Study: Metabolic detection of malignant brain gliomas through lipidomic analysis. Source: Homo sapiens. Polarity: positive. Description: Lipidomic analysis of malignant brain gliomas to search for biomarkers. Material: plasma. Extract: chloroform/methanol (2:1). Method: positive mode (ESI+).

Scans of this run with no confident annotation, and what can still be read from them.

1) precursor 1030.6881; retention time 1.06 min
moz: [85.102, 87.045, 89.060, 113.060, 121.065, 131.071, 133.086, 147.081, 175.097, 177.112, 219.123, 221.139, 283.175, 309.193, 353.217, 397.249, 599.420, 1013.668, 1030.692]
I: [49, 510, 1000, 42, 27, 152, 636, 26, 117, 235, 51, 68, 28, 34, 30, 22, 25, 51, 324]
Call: [M+NH4]+ of C51H96O19, probably CCCCCCCCCc1ccc(OCCOCCOCCOCCOCCOCCOCCOCCOCCOCCOCCOCCOCCOCCOCCOCCOCCOCCO)cc1.
Candidates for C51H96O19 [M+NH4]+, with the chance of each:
CCCCCCCCCc1ccc(OCCOCCOCCOCCOCCOCCOCCOCCOCCOCCOCCOCCOCCOCCOCCOCCOCCOCCO)cc1 (0.72)
something else (0.28)
Peaks:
1030.692 C51H100NO19+ (precursor)
1013.668 C51H97O19+ (NH3 lost)
221.139 C10H21O5+
219.123 C10H19O5+
177.112 C8H17O4+
175.097 C8H15O4+
133.086 C6H13O3+
131.071 C6H11O3+
113.060 C6H9O2+
89.060 C4H9O2+
87.045 C4H7O2+
85.102 C6H13+

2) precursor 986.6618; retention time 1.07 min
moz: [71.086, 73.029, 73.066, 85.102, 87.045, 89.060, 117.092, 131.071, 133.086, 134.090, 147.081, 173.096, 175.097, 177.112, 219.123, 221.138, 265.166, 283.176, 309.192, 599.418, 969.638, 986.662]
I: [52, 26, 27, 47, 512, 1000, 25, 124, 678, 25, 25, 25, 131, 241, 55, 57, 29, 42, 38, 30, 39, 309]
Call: Likely formula C49H92O18 ([M+NH4]+, ion C49H96NO18+).
Candidates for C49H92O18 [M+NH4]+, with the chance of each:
CCCCCCCCCc1ccc(OCCOCCOCCOCCOCCOCCOCCOCCOCCOCCOCCOCCOCCOCCOCCOCCOCCO)cc1 (0.41)
something else (0.59)
Peaks:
986.662 C49H96NO18+ (precursor)
283.176 C12H27O7+
219.123 C10H19O5+
177.112 C8H17O4+
175.097 C8H15O4+
133.086 C6H13O3+
131.071 C6H11O3+
89.060 C4H9O2+
87.045 C4H7O2+
85.102 C6H13+
71.086 C5H11+

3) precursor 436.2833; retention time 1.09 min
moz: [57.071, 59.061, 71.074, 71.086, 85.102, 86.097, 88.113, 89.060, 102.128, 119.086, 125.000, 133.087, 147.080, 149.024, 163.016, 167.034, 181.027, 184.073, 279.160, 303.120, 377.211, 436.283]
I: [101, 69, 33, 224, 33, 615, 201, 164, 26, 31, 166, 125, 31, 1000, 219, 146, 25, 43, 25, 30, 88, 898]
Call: Tentatively the lipid LPC 13:0 (C21H44NO7P, [M+H-H2O]+). This ion alone may not settle the call.
Peaks:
436.283 C21H43NO6P+ (precursor)
377.211 C18H34O6P+ (C3H9N lost)
184.073 C5H15NO4P+
163.016 C5H8O4P+
149.024 C8H5O3+
125.000 C2H6O4P+
88.113 C5H14N+
86.097 C5H12N+
71.086 C5H11+
57.071 C4H9+

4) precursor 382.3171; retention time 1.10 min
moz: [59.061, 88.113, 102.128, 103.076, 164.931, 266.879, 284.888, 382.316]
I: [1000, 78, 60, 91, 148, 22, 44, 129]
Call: Fragments with one fitting formula: 103.076 C5H11O2+, 102.128 C6H16N+, 88.113 C5H14N+.

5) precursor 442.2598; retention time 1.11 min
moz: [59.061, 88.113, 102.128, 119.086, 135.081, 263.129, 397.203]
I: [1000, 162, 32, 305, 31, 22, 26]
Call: Fragments with one fitting formula: 119.086 C9H11+, 88.113 C5H14N+.

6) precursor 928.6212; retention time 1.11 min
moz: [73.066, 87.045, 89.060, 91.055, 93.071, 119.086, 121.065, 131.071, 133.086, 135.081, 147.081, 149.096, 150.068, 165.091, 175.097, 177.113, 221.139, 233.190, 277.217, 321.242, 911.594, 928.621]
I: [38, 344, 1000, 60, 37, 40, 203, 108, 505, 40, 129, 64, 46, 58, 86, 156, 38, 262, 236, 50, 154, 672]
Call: [M+NH4]+ of C46H86O17; a weak lead is CC(C)(C)CC(C)(C)c1ccc(OCCOCCOCCOCCOCCOCCOCCOCCOCCOCCOCCOCCOCCOCCOCCOCCO)cc1 or something close to it.
Candidates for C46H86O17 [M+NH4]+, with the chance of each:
CC(C)(C)CC(C)(C)c1ccc(OCCOCCOCCOCCOCCOCCOCCOCCOCCOCCOCCOCCOCCOCCOCCOCCO)cc1 (0.32)
CCCCCCCCc1ccc(OCCOCCOCCOCCOCCOCCOCCOCCOCCOCCOCCOCCOCCOCCOCCOCCO)cc1 (0.14)
something else (0.54)
Peaks:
928.621 C46H90NO17+ (precursor)
277.217 C18H29O2+
233.190 C16H25O+
177.113 C8H17O4+
175.097 C8H15O4+
165.091 C10H13O2+
149.096 C10H13O+
147.081 C10H11O+
135.081 C9H11O+
133.086 C6H13O3+
131.071 C6H11O3+
121.065 C8H9O+
119.086 C9H11+
91.055 C7H7+
89.060 C4H9O2+
87.045 C4H7O2+

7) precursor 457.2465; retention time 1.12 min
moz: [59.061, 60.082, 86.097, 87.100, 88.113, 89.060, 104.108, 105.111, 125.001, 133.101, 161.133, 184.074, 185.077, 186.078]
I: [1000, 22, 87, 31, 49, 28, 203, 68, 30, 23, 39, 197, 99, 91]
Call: Fragments with one fitting formula: 104.108 C5H14NO+, 86.097 C5H12N+. Possible markers: 104.108 (choline).

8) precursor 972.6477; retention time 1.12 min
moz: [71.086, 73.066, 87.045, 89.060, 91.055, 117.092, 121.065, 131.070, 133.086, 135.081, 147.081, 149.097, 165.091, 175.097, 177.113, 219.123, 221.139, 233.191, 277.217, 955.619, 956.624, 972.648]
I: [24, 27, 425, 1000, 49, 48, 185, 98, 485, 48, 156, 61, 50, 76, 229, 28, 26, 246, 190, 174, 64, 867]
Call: Likely formula C48H90O18 ([M+NH4]+, ion C48H94NO18+).
Candidates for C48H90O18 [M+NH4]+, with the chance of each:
CC(C)(C)CC(C)(C)c1ccc(OCCOCCOCCOCCOCCOCCOCCOCCOCCOCCOCCOCCOCCOCCOCCOCCOCCO)cc1 (0.41)
CCCCCCCCc1ccc(OCCOCCOCCOCCOCCOCCOCCOCCOCCOCCOCCOCCOCCOCCOCCOCCOCCO)cc1 (0.09)
something else (0.50)
Peaks:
972.648 C48H94NO18+ (precursor)
277.217 C18H29O2+
233.191 C16H25O+
177.113 C8H17O4+
175.097 C8H15O4+
165.091 C10H13O2+
149.097 C10H13O+
147.081 C10H11O+
135.081 C9H11O+
133.086 C6H13O3+
131.070 C6H11O3+
121.065 C8H9O+
117.092 C6H13O2+
91.055 C7H7+
89.060 C4H9O2+
87.045 C4H7O2+

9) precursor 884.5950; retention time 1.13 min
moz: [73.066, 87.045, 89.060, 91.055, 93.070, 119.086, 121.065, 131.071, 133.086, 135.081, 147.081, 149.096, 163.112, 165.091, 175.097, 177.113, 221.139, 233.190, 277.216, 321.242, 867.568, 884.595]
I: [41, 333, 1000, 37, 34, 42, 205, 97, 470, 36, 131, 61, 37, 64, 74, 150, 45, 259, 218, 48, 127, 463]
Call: Tentatively CC(C)(C)CC(C)(C)c1ccc(OCCOCCOCCOCCOCCOCCOCCOCCOCCOCCOCCOCCOCCOCCOCCO)cc1 (C44H82O16, [M+NH4]+).
Candidates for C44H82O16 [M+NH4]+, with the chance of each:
CC(C)(C)CC(C)(C)c1ccc(OCCOCCOCCOCCOCCOCCOCCOCCOCCOCCOCCOCCOCCOCCOCCO)cc1 (0.56)
something else (0.44)
Peaks:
884.595 C44H86NO16+ (precursor)
867.568 C44H83O16+ (NH3 lost)
277.216 C18H29O2+
233.190 C16H25O+
221.139 C10H21O5+
177.113 C8H17O4+
175.097 C8H15O4+
165.091 C10H13O2+
149.096 C10H13O+
147.081 C10H11O+
133.086 C6H13O3+
131.071 C6H11O3+
121.065 C8H9O+
119.086 C9H11+
89.060 C4H9O2+
87.045 C4H7O2+
73.066 C4H9O+

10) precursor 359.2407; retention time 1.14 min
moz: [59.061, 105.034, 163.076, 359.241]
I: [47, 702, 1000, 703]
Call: Ion formula C17H36NaO6+; adduct and structure open. This ion alone may not settle the call.

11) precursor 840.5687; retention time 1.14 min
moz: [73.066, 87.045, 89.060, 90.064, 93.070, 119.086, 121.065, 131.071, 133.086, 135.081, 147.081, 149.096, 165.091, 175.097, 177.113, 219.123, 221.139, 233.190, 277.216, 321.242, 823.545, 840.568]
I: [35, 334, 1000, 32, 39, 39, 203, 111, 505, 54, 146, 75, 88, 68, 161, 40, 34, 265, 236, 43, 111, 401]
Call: Likely formula C42H78O15 ([M+NH4]+, ion C42H82NO15+).
Candidates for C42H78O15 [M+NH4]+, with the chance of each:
Triton X-100.14, CC(C)(C)CC(C)(C)c1ccc(OCCOCCOCCOCCOCCOCCOCCOCCOCCOCCOCCOCCOCCOCCO)cc1 (0.30)
CCCCCCCCc1ccc(OCCOCCOCCOCCOCCOCCOCCOCCOCCOCCOCCOCCOCCOCCO)cc1 (0.15)
something else (0.55)
Peaks:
840.568 C42H82NO15+ (precursor)
823.545 C42H79O15+ (NH3 lost)
277.216 C18H29O2+
233.190 C16H25O+
177.113 C8H17O4+
175.097 C8H15O4+
165.091 C10H13O2+
149.096 C10H13O+
147.081 C10H11O+
135.081 C9H11O+
133.086 C6H13O3+
131.071 C6H11O3+
121.065 C8H9O+
89.060 C4H9O2+
87.045 C4H7O2+

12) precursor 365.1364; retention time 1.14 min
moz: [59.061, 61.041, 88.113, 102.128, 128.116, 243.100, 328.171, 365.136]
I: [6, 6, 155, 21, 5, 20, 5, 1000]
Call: Ion formula C20H22NaO5+; adduct and structure open. This ion alone may not settle the call.

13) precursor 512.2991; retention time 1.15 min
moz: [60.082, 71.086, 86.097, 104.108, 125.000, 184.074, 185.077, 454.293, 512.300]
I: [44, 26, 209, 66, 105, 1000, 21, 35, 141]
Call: Tentatively the lipid PC 15:0;O (C23H46NO9P, [M+H]+).
Peaks:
512.300 C23H47NO9P+ (precursor)
184.074 C5H15NO4P+
125.000 C2H6O4P+
104.108 C5H14NO+
86.097 C5H12N+
60.082 C3H10N+

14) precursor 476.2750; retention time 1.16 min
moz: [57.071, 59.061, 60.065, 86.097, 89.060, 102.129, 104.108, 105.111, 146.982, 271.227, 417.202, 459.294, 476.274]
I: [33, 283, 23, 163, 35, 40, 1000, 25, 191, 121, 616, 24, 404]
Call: Tentatively the lipid LPC 13:0 (C21H44NO7P, [M+Na]+).
Peaks:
476.274 C21H44NNaO7P+ (precursor)
417.202 C18H35NaO7P+ (C3H9N lost)
271.227 C16H31O3+
146.982 C2H5NaO4P+
104.108 C5H14NO+
102.129 C6H16N+
86.097 C5H12N+

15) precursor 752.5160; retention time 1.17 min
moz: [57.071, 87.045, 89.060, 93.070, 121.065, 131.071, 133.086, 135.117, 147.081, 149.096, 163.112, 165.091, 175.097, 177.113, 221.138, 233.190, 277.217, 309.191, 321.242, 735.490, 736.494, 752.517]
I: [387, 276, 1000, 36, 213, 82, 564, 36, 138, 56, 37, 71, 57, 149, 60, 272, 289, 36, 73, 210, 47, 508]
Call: [M+NH4]+ of C38H70O13, probably CC(C)(C)CC(C)(C)c1ccc(OCCOCCOCCOCCOCCOCCOCCOCCOCCOCCOCCOCCO)cc1.
Candidates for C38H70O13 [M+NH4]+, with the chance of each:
CC(C)(C)CC(C)(C)c1ccc(OCCOCCOCCOCCOCCOCCOCCOCCOCCOCCOCCOCCO)cc1 (0.74)
CCCCCCCCc1ccc(OCCOCCOCCOCCOCCOCCOCCOCCOCCOCCOCCOCCO)cc1 (0.04)
something else (0.22)
Peaks:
752.517 C38H74NO13+ (precursor)
735.490 C38H71O13+ (NH3 lost)
277.217 C18H29O2+
233.190 C16H25O+
221.138 C10H21O5+
177.113 C8H17O4+
175.097 C8H15O4+
165.091 C10H13O2+
149.096 C10H13O+
147.081 C10H11O+
133.086 C6H13O3+
131.071 C6H11O3+
121.065 C8H9O+
89.060 C4H9O2+
87.045 C4H7O2+
57.071 C4H9+
